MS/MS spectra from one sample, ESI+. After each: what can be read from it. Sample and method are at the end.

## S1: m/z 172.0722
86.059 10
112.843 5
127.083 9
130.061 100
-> C6H10N3O3+; most likely C6H9N3O3 as [M+H]+. No structure assigned. Estimated probability 0.90. Observed at 550 s.
Fragment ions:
- 130.061 = C4H8N3O2+ (C2H2O lost)

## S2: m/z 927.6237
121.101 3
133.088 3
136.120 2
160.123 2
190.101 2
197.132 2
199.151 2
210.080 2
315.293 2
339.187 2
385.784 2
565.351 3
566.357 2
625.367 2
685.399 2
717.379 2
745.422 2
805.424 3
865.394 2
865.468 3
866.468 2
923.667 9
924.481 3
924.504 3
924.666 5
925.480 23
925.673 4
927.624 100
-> Low-mass fragments fit 121.101 C9H13+. Observed at 409 s.

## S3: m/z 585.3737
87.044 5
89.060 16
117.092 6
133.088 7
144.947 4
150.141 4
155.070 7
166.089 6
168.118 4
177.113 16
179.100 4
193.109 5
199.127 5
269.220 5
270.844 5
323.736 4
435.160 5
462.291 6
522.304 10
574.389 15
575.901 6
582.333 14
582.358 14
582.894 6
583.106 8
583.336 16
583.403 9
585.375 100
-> Low-mass fragments fit 117.092 C6H13O2+, 89.060 C4H9O2+, 87.044 C4H7O2+. Commonly read as 89.060 (polyethylene glycol unit), though other structures fit. Observed at 405 s.

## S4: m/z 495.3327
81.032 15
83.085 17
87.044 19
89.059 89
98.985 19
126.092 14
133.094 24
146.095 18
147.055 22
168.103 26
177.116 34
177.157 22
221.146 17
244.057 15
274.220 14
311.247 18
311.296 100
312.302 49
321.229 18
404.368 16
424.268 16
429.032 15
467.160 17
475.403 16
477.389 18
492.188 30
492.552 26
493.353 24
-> Low-mass fragments fit 126.092 C7H12NO+, 89.059 C4H9O2+, 87.044 C4H7O2+, 83.085 C6H11+. Commonly read as 89.059 (polyethylene glycol unit), though other structures fit. Observed at 475 s.

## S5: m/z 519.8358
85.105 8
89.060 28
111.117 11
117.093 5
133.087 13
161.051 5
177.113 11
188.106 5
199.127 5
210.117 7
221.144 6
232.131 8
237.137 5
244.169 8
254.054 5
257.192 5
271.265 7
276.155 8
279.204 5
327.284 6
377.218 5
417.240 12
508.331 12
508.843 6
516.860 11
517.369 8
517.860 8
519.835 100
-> Low-mass fragments fit 111.117 C8H15+, 89.060 C4H9O2+. Commonly read as 89.060 (polyethylene glycol unit), though other structures fit. Observed at 408 s.

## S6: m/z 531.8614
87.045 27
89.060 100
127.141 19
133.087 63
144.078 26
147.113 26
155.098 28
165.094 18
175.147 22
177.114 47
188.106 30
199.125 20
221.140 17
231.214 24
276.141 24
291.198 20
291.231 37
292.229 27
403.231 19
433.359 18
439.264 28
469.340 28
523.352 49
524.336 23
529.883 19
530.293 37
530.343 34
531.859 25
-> Low-mass fragments fit 89.060 C4H9O2+. Commonly read as 89.060 (polyethylene glycol unit), though other structures fit. Observed at 390 s.

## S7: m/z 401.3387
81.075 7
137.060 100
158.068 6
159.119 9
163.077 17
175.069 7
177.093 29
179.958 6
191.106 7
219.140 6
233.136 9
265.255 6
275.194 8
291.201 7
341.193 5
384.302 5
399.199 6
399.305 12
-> C27H45O2+; most likely C27H44O2 as [M+H]+. No structure assigned. This scan alone may not settle the call. Estimated probability 0.70. Observed at 456 s.
Possible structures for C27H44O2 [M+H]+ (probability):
- 2,8-dimethyl-2-(4,8,12-trimethyltridecyl)chromen-6-ol, Cc1cc(O)cc2c1OC(C)(CCCC(C)CCCC(C)CCCC(C)C)C=C2, p=0.11
- CC(=CCCC1(C)CCc2cc(O)cc(C)c2O1)CCCC(C)CCCC(C)C, p=0.06
- CC(=CCCC(C)CCCC1(C)CCc2cc(O)cc(C)c2O1)CCCC(C)C, p=0.05
- CC(C)=CCCC(C)CCCC(C)CCCC1(C)CCc2cc(O)cc(C)c2O1, p=0.04
- not listed, p=0.74
Fragment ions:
- 137.060 = C8H9O2+
- 191.106 = C12H15O2+

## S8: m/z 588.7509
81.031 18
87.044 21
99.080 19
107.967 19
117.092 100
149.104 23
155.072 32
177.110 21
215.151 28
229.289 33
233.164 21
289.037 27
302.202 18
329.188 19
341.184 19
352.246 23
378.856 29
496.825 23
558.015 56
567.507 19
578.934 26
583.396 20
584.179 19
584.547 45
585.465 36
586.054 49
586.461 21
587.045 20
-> Low-mass fragments fit 117.092 C6H13O2+, 87.044 C4H7O2+. Observed at 539 s.

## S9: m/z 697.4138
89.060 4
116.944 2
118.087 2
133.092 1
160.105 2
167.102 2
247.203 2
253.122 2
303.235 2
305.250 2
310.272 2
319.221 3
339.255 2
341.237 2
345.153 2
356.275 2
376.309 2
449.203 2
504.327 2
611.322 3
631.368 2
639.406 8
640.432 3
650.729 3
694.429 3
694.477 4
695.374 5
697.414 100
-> Ion formula probably C35H62NaO12+. This ion alone may not settle the call. Observed at 386 s.

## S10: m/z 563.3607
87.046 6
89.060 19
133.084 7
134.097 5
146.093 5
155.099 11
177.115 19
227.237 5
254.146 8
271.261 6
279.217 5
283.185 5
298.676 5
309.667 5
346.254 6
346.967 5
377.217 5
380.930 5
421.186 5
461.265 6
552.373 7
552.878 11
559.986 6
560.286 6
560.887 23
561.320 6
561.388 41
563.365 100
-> Low-mass fragments fit 134.097 C9H12N+, 89.060 C4H9O2+. Commonly read as 89.060 (polyethylene glycol unit), though other structures fit. Observed at 405 s.

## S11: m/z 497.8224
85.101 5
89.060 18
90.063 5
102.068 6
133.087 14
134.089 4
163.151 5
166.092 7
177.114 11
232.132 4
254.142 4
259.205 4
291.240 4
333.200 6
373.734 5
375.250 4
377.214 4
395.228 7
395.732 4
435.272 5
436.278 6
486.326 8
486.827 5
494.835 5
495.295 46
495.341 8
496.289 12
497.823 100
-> Low-mass fragments fit 89.060 C4H9O2+, 85.101 C6H13+. Commonly read as 89.060 (polyethylene glycol unit), though other structures fit. Observed at 409 s.

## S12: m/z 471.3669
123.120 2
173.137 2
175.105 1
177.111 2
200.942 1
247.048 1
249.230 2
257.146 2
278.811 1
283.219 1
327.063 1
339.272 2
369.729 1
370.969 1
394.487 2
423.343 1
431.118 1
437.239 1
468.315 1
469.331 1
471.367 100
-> Ion formula probably C27H51O6+. This scan alone may not settle the call. Observed at 461 s.

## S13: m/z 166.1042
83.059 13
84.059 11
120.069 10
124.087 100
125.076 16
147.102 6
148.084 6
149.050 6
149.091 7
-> Low-mass fragments fit 83.059 C4H7N2+. Observed at 468 s.

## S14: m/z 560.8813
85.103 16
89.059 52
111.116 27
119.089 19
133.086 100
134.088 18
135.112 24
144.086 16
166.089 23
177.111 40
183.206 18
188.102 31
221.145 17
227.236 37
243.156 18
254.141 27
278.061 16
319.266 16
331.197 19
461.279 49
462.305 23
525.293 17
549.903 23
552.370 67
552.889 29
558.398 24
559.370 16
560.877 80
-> Low-mass fragments fit 135.112 C5H15N2O2+, 111.116 C8H15+, 89.059 C4H9O2+. Commonly read as 89.059 (polyethylene glycol unit), though other structures fit. Observed at 406 s.

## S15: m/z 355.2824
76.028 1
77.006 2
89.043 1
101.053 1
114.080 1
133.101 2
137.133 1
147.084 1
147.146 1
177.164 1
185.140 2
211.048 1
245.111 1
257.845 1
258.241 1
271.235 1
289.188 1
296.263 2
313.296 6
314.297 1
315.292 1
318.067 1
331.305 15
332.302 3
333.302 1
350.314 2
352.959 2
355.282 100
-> Ion formula probably C21H39O4+. This scan alone may not settle the call. Observed at 424 s.

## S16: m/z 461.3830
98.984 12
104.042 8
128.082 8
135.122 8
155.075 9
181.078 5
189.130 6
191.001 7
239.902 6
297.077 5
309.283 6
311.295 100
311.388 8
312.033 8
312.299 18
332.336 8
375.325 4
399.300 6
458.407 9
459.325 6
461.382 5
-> Ion formula probably C26H53O6+. Estimated probability 0.51. Observed at 492 s.
Possible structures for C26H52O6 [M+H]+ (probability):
- 2-[2-[2-(2-hydroxyethoxy)ethoxy]ethoxy]ethyl octadecanoate, CCCCCCCCCCCCCCCCCC(=O)OCCOCCOCCOCCO, p=0.34
- not listed, p=0.66
Fragment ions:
- 311.295 = C20H39O2+
- 375.325 = C25H43O2+ (CH10O4 lost)
- 461.382 = C26H53O6+ precursor

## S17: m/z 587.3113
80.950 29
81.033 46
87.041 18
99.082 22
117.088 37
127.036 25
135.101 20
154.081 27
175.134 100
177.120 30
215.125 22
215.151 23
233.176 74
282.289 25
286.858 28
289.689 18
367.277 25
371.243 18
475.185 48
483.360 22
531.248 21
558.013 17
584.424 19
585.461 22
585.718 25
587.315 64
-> Neutral losses: C4H8 to 531.248. Low-mass fragments fit 135.101 C6H15O3+. Observed at 545 s.

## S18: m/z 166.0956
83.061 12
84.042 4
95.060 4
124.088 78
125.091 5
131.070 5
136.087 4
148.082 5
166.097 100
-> C8H12N3O+; most likely C8H11N3O as [M+H]+. No structure assigned. Observed at 467 s.

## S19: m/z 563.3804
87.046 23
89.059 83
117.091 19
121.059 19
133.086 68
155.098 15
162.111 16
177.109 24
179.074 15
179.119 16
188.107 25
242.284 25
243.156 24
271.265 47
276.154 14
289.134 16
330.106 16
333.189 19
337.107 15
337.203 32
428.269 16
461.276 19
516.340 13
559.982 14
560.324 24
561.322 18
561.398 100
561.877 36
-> Low-mass fragments fit 117.091 C6H13O2+, 89.059 C4H9O2+. Commonly read as 89.059 (polyethylene glycol unit), though other structures fit. Observed at 405 s.

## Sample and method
Sample origin: Homo sapiens
Instrument: maXis impact HD
Sample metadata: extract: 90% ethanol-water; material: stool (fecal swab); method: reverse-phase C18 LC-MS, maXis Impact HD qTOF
Study: American Gut Phase 1 - Metabolomics
